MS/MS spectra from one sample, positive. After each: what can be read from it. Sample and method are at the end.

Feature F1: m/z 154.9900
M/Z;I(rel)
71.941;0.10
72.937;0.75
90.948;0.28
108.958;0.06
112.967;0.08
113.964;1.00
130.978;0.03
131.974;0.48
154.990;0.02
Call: Likely inorganic or metal-containing ion. (p = 0.80). Retention 7.0 min.

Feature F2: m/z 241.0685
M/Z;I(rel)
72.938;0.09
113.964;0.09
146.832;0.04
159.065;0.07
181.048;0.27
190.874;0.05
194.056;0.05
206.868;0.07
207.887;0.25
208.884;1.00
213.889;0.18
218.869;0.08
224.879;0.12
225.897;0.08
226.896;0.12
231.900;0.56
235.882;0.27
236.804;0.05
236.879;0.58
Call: Likely inorganic or metal-containing ion. (p = 0.80). Retention 7.1 min.

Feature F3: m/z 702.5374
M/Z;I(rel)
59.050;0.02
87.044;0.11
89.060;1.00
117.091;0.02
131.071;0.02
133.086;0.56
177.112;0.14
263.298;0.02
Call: Tentative composition C35H76NO12+. (p = 0.58). Retention 7.1 min.
Candidates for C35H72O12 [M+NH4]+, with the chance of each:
- CCCCCCCCCCCCCOCCOCCOCCOCCOCCOCCOCCOCCOCCOCCOCCO (0.41)
- none of these (0.59)

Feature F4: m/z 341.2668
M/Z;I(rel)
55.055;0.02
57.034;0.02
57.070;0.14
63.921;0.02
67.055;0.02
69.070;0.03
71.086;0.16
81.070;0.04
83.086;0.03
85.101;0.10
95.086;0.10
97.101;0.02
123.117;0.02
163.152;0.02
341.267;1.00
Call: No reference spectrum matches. Ranked ion formulas (unconfirmed): C18H38NaO4+ 0.17. Fragments with one fitting formula: 95.086 C7H11+, 85.101 C6H13+, 81.070 C6H9+, 71.086 C5H11+, 57.070 C4H9+. Retention 6.8 min.

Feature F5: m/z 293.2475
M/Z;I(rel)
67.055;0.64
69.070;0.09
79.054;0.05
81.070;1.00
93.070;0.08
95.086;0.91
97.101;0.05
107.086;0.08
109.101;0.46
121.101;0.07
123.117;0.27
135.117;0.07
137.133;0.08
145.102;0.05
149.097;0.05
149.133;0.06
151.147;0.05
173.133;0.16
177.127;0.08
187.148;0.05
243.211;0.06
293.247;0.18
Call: Tentatively the lipid FA 18:3 methyl ester (C19H32O2, [M+H]+). (p = 0.53). Retention 7.1 min.

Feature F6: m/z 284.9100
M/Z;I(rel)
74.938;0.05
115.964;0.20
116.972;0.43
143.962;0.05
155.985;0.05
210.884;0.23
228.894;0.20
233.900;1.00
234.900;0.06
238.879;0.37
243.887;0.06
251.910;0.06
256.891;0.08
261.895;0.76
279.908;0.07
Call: Likely inorganic or metal-containing ion. (p = 0.80). Retention 6.9 min.

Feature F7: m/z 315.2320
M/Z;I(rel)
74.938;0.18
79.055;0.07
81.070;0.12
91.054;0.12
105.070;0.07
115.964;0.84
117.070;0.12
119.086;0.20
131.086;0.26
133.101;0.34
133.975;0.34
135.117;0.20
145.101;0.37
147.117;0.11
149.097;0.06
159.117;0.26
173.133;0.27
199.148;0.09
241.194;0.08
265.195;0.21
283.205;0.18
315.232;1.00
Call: Composition C21H31O2+; not identified further. A better scan would help confirm this. (p = 0.90). Retention 6.9 min.

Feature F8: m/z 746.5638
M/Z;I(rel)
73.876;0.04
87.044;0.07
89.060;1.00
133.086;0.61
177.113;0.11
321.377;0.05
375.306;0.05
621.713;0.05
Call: Ion C37H80NO13+, likely [M+NH4]+ of C37H76O13; structure open. Class: Organooxygen compounds. (p = 0.89). Retention 7.1 min.
Candidates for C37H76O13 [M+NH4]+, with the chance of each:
- CCCCCCCCCCCCCOCCOCCOCCOCCOCCOCCOCCOCCOCCOCCOCCOCCO (0.46)
- CC(C)CCCCCCCCCCOCCOCCOCCOCCOCCOCCOCCOCCOCCOCCOCCOCCO (0.04)
- none of these (0.50)

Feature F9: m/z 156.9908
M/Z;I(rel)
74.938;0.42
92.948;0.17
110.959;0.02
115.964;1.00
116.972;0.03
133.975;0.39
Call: Likely inorganic or metal-containing ion. (p = 0.80). Retention 6.8 min.

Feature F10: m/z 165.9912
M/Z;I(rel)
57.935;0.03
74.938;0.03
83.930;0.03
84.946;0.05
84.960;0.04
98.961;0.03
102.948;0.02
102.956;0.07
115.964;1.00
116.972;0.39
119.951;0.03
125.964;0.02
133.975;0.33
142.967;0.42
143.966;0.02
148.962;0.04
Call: Likely inorganic or metal-containing ion. (p = 0.80). Retention 7.0 min.

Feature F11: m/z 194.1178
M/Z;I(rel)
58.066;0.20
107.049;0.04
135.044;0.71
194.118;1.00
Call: [M]+ of C11H16NO2; best candidate, uncertain: (4-carboxyphenyl)methyl-trimethylazanium, C[N+](C)(C)Cc1ccc(C(=O)O)cc1. (p = 0.58). Retention 7.1 min.
Candidates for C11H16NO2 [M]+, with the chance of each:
- (4-carboxyphenyl)methyl-trimethylazanium, C[N+](C)(C)Cc1ccc(C(=O)O)cc1 (0.58)
- (3-carboxyphenyl)methyl-trimethylazanium, C[N+](C)(C)Cc1cccc(C(=O)O)c1 (0.06)
- none of these (0.36)

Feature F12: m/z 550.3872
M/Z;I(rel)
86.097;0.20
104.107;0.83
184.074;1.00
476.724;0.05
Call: Ion C28H57NO7P+, likely [M+H]+ of C28H56NO7P; structure open. (p = 0.82). Retention 7.1 min.

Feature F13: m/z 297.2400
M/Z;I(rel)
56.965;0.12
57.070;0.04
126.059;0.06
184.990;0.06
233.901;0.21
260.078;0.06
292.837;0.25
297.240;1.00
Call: Likely inorganic or metal-containing ion. A better scan would help confirm this. (p = 0.78). Retention 6.9 min.

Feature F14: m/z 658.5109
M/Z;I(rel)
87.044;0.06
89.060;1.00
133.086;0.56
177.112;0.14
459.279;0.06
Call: Ion C33H72NO11+, likely [M+NH4]+ of C33H68O11; structure open. (p = 0.78). Retention 7.1 min.
Candidates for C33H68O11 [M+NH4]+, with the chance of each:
- C13-Alcohol-10-ethoxylate, CCCCCCCCCCCCCOCCOCCOCCOCCOCCOCCOCCOCCOCCOCCO (0.23)
- CCCCCCCCCCCC(C)OCCOCCOCCOCCOCCOCCOCCOCCOCCOCCO (0.20)
- CC(C)CCCCCCCCCCOCCOCCOCCOCCOCCOCCOCCOCCOCCOCCO (0.05)
- none of these (0.52)

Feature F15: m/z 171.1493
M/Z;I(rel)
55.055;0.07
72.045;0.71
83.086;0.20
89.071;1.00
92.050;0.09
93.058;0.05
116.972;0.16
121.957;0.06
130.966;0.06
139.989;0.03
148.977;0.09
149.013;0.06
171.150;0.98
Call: [M+H]+ of C9H18N2O; best candidate, uncertain: 3-Cyclohexyl-1,1-dimethylurea, CN(C)C(=O)NC1CCCCC1. (p = 0.58). Retention 7.0 min.
Candidates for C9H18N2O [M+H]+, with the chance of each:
- 3-Cyclohexyl-1,1-dimethylurea, CN(C)C(=O)NC1CCCCC1 (0.58)
- none of these (0.42)

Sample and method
Organism or sample type: Mus musculus
Instrument: Q Exactive
Preparation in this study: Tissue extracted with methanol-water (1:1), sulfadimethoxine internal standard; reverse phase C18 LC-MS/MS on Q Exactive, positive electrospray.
Sample metadata: method: reverse phase C18, positive ESI, Q Exactive; extract: methanol-water (1:1); material: liver
Data set: ABX 3D Mouse Plates 1-16
